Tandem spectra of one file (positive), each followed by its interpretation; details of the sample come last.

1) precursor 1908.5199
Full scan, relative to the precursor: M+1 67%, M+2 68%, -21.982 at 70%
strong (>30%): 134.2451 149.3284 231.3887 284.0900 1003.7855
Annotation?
Tentative composition C124H204NaO12+. Another ion of the same compound would help confirm this. Some main peaks are unassigned, so the spectrum may be mixed. tR 20.2 min. CE 27.5.

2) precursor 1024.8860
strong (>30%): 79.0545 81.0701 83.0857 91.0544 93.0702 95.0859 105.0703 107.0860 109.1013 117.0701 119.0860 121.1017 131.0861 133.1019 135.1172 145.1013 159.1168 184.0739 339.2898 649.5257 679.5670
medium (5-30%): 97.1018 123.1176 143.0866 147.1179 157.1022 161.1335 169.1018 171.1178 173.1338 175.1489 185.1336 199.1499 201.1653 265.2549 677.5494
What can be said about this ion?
Tentative composition C61H120N2O7P+. The selected precursor is its M+1 isotope peak. Confidence 0.68. The spectrum may be mixed. tR 20.3 min. CE 27.5.

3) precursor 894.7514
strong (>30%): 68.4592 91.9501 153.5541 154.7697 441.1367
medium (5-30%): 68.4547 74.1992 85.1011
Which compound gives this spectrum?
Composition C57H100NO6+; not identified further. This scan alone may not settle the call. Some main peaks are unassigned, so the spectrum may be mixed. The spectrum may be mixed. tR 20.3 min. CE 27.5.

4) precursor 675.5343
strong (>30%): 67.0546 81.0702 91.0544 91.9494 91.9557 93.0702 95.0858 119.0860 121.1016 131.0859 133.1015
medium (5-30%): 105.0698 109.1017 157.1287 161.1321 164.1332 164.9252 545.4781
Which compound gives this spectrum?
Small ions: 133.1015 C10H13+, 131.0859 C10H11+, 121.1016 C9H13+, 119.0860 C9H11+, 109.1017 C8H13+, 105.0698 C8H9+, 95.0858 C7H11+, 93.0702 C7H9+, 91.0544 C7H7+, 81.0702 C6H9+, 67.0546 C5H7+. Often a marker: 91.0544 (benzyl or tropylium); isomers are possible. No formula scored well. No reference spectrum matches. tR 20.4 min. CE 27.5.

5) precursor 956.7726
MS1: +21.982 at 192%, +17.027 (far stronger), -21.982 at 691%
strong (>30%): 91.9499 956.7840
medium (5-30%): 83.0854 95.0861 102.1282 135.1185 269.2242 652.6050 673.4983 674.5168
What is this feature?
Tentative composition C62H102NO6+. This scan alone may not settle the call. tR 20.4 min. CE 27.5.

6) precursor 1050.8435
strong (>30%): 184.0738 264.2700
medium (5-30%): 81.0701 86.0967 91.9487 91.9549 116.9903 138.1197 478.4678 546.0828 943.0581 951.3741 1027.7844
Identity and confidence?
Small ions: 86.0967 C5H12N+, 81.0701 C6H9+. No formula scored well. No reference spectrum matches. tR 20.4 min. CE 27.5.

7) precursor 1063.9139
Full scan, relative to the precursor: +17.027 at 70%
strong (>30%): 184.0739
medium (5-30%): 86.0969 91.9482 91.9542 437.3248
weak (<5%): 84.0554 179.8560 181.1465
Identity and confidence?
Probably PC O-56:5, C64H120NO7P, as [M+NH4]+. Confidence 0.72. tR 20.7 min. CE 27.5.
Peaks:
- 86.0969: C5H12N+
- 184.0739: C5H15NO4P+

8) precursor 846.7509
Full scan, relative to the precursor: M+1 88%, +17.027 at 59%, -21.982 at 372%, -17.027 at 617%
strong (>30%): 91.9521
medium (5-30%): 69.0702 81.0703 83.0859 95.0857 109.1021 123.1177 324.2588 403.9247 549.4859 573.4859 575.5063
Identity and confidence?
Composition C53H100NO6+; not identified further. Confidence 0.99. tR 20.7 min. CE 27.5.
Peaks:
- 69.0702: C5H9+
- 81.0703: C6H9+
- 83.0859: C6H11+
- 95.0857: C7H11+
- 109.1021: C8H13+
- 123.1177: C9H15+
- 549.4859: C35H65O4+
- 573.4859: C37H65O4+
- 575.5063: C37H67O4+

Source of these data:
Species: Mus musculus
Instrument: Thermo Q Exactive Orbitrap
Treatment: dimethyl fumarate
Medium: control diet
Material: blood plasma
Sample metadata: chromatography: Reversed phase; Thermo Acclaim C30 (150 x 2.1mm,3um); sample source: Plasma; diet: ctrl
Project: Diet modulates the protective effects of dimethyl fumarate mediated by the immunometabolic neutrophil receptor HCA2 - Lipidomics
